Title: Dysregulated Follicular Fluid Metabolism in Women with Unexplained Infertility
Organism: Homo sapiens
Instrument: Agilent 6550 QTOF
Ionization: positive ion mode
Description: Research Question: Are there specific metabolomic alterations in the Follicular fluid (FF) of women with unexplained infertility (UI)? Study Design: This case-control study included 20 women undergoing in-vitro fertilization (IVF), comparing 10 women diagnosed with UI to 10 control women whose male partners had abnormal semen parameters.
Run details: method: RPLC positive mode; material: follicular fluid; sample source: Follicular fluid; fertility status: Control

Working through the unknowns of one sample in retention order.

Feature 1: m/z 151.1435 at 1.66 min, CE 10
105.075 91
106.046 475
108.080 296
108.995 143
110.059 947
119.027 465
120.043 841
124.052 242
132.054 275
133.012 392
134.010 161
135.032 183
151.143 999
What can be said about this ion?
Composition C6H19N2O2+; not identified further. This ion alone may not settle the call. Some main peaks are unassigned, so the spectrum may be mixed.

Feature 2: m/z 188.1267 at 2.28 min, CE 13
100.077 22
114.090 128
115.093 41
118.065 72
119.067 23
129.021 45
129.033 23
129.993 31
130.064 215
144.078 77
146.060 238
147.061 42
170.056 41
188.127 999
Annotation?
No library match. No formula scored well.

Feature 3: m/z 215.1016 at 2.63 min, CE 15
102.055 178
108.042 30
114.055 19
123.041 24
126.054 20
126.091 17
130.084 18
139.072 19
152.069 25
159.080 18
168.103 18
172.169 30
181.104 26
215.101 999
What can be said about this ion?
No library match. No formula scored well. Fragments with one fitting formula: 126.091 C7H12NO+, 126.054 C6H8NO2+, 114.055 C5H8NO2+.
